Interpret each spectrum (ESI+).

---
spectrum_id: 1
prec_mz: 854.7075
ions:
  537.379: 1.000
  577.519: 0.789  # C37H69O4+
  581.405: 0.640
  555.388: 0.608  # C31H55O8+
  603.535: 0.578  # C39H71O4+
  339.290: 0.515  # C21H39O3+
  95.085: 0.432  # C7H11+
  109.101: 0.304  # C8H13+
  313.274: 0.267  # C19H37O3+
  93.070: 0.239  # C7H9+
  199.096: 0.192  # C10H15O4+
  207.102: 0.168  # C12H15O3+
  97.101: 0.166  # C7H13+
  265.252: 0.165  # C18H33O+
-> Ion formula probably C50H96NO9+. (p = 0.58). RT 8.2 min. CE 35.

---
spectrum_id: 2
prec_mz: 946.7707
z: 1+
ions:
  877.727: 1.000
  95.085: 0.524  # C7H11+
  261.221: 0.425  # C18H29O+
  121.101: 0.425
  599.504: 0.387  # C39H67O4+
  617.512: 0.387  # C39H69O5+
  109.101: 0.375  # C8H13+
  135.117: 0.375  # C10H15+
  611.467: 0.343
  107.085: 0.334  # C8H11+
  629.478: 0.332  # C39H65O6+
  293.211: 0.331  # C18H29O3+
  179.143: 0.328  # C12H19O+
  277.216: 0.322  # C18H29O2+
-> Ion formula probably C57H104NO9+. (p = 0.72). RT 8.2 min. CE 35.

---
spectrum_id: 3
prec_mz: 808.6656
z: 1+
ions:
  603.535: 1.000  # C39H71O4+
  509.349: 0.877  # C29H49O7+
  575.504: 0.535  # C37H67O4+
  339.290: 0.482  # C21H39O3+
  576.507: 0.457  # C37H68O4+•
  577.518: 0.396  # C37H69O4+
  170.117: 0.361  # C9H16NO2+
  95.085: 0.310  # C7H11+
  109.101: 0.266  # C8H13+
  265.253: 0.249  # C18H33O+
  135.117: 0.246  # C10H15+
  535.365: 0.244
  507.387: 0.201  # C27H55O8+
  508.364: 0.194  # C29H50NO6+
-> Ion formula probably C48H90NO8+. A better scan would help confirm this. (p = 0.74) The spectrum may be mixed. RT 8.2 min. CE 35.

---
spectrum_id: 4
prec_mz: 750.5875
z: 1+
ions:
  601.520: 1.000  # C39H69O4+
  453.322: 0.630  # C26H45O6+
  451.306: 0.572  # C26H43O6+
  339.290: 0.244  # C21H39O3+
  337.274: 0.218  # C21H37O3+
  95.085: 0.135  # C7H11+
  109.101: 0.082  # C8H13+
  87.044: 0.076  # C4H7O2+
  115.039: 0.073  # C5H7O3+
  135.117: 0.065  # C10H15+
  263.237: 0.061  # C18H31O+
  121.101: 0.058
  575.503: 0.053  # C37H67O4+
  715.551: 0.052  # C44H75O7+ (loss of H2O + NH3)
-> Ion formula probably C44H80NO8+. RT 8.2 min. CE 35.

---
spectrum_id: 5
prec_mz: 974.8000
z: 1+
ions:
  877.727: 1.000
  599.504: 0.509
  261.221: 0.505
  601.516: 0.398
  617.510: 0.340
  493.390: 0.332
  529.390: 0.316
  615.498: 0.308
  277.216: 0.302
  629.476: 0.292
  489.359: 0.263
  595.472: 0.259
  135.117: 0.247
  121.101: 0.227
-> Low-mass fragments fit 135.117 C10H15+. RT 8.2 min. CE 35.

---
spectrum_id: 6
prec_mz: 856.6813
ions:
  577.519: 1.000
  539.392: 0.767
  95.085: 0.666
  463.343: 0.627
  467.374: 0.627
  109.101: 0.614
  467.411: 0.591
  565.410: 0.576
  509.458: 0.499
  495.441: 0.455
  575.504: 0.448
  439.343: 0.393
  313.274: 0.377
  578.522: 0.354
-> Low-mass fragments fit 109.101 C8H13+, 95.085 C7H11+. RT 8.2 min. CE 35.

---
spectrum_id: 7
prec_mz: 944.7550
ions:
  615.499: 1.000  # C39H67O5+
  277.216: 0.637  # C18H29O2+
  611.467: 0.461  # C39H63O5+
  179.143: 0.456  # C12H19O+
  293.211: 0.455  # C18H29O3+
  599.503: 0.386  # C39H67O4+
  627.462: 0.318  # C39H63O6+
  631.494: 0.288  # C39H67O6+
  645.473: 0.285  # C39H65O7+
  617.513: 0.274  # C39H69O5+
  909.718: 0.213  # C57H97O8+ (loss of H2O + NH3)
  135.117: 0.183  # C10H15+
  121.101: 0.164
  95.085: 0.141  # C7H11+
-> Likely formula C57H98O9 ([M+NH4]+, ion C57H102NO9+). (p = 0.86). RT 8.2 min. CE 35.

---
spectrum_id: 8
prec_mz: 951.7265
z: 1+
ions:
  951.725: 1.000  # C57H100NaO9+ (precursor)
  863.635: 0.489  # C52H88NaO8+ (loss of C5H12O)
  933.715: 0.307  # C57H98NaO8+ (loss of H2O)
  639.496: 0.084
  669.470: 0.062
  811.605: 0.053
  782.603: 0.046
  655.492: 0.044
  698.508: 0.044
  781.593: 0.041
  799.606: 0.039
  581.380: 0.038  # C34H54NaO6+
  618.517: 0.037
  95.085: 0.035  # C7H11+
-> Ion formula probably C57H100NaO9+. RT 8.2 min. CE 35.

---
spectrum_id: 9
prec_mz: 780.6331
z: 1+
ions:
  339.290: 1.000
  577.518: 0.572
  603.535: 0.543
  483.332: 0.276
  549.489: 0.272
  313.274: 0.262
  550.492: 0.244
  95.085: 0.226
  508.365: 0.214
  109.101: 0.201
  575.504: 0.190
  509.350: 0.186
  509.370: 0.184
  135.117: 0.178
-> Low-mass fragments fit 135.117 C10H15+, 109.101 C8H13+, 95.085 C7H11+. RT 8.2 min. CE 35.

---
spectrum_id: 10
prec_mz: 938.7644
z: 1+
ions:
  853.727: 1.000
  95.085: 0.683  # C7H11+
  109.101: 0.557  # C8H13+
  575.503: 0.481  # C37H67O4+
  573.488: 0.455  # C37H65O4+
  121.101: 0.330
  135.117: 0.270  # C10H15+
  313.274: 0.267  # C19H37O3+
  119.085: 0.261  # C9H11+
  589.484: 0.258  # C37H65O5+
  507.405: 0.252  # C31H55O5+
  277.217: 0.249  # C18H29O2+
  105.070: 0.231  # C8H9+
  107.085: 0.223  # C8H11+
-> Ion formula probably C55H104NO10+. Another ion of the same compound would help confirm this. (p = 0.58). RT 8.2 min. CE 35.

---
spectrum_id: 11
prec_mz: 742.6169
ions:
  469.353: 1.000  # C27H49O6+
  707.579: 0.672  # C43H79O7+ (loss of H2O + NH3)
  313.274: 0.617  # C19H37O3+
  523.473: 0.574  # C33H63O4+
  497.383: 0.541  # C29H53O6+
  551.500: 0.456  # C35H67O4+
  95.085: 0.254  # C7H11+
  213.112: 0.204  # C11H17O4+
  285.243: 0.189  # C17H33O3+
  469.317: 0.149
  471.360: 0.132
  550.494: 0.132
  549.488: 0.119  # C35H65O4+
  109.101: 0.119  # C8H13+
-> Likely formula C43H80O8 ([M+NH4]+, ion C43H84NO8+). A better scan would help confirm this. (p = 0.72). RT 8.2 min. CE 35.

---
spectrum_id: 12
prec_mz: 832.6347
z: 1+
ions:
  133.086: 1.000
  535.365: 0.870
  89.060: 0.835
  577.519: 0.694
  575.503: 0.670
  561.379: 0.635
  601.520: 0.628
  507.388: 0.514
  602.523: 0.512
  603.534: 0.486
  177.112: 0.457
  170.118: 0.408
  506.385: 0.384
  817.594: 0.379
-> Ion formula probably C42H90NO14+. This spectrum alone may not be enough to confirm it. RT 8.2 min. CE 35.

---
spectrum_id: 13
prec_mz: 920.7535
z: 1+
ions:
  851.712: 1.000
  573.488: 0.864  # C37H65O4+
  95.085: 0.548  # C7H11+
  629.478: 0.504
  109.101: 0.500  # C8H13+
  589.483: 0.491  # C37H65O5+
  261.221: 0.458  # C18H29O+
  591.498: 0.454  # C37H67O5+
  489.359: 0.451  # C30H49O5+
  277.216: 0.449  # C18H29O2+
  867.706: 0.392  # C55H95O7+ (loss of 2 H2O + NH3)
  93.070: 0.373  # C7H9+
  467.374: 0.352  # C28H51O5+
  313.274: 0.346  # C19H37O3+
-> Ion formula probably C55H102NO9+. (p = 0.71). RT 8.2 min. CE 35.

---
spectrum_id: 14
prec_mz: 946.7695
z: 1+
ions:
  877.728: 1.000
  599.504: 0.618  # C39H67O4+
  277.216: 0.526  # C18H29O2+
  611.468: 0.502
  493.389: 0.473  # C30H53O5+
  615.498: 0.452  # C39H67O5+
  617.512: 0.387  # C39H69O5+
  261.221: 0.384  # C18H29O+
  95.085: 0.343  # C7H11+
  121.101: 0.337
  489.359: 0.334  # C30H49O5+
  109.101: 0.334  # C8H13+
  595.472: 0.323
  339.290: 0.320  # C21H39O3+
-> Ion formula probably C57H104NO9+. (p = 0.72). RT 8.2 min. CE 35.

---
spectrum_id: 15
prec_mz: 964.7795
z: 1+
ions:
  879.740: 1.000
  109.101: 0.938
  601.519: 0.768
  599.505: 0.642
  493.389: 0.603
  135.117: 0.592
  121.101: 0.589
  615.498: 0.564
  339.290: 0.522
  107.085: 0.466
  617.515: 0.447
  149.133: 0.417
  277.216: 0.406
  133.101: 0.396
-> Low-mass fragments fit 149.133 C11H17+, 135.117 C10H15+, 109.101 C8H13+, 107.085 C8H11+. RT 8.2 min. CE 35.

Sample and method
Sample origin: Homo sapiens
MS platform: Obitrap ID-X Tribrid
Clinical group: deceased body donor
Method: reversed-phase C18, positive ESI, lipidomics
Time: 2-10 days (fresh, pre-placement)
Material: tibial bone
Decomposition stage: Fresh
Study: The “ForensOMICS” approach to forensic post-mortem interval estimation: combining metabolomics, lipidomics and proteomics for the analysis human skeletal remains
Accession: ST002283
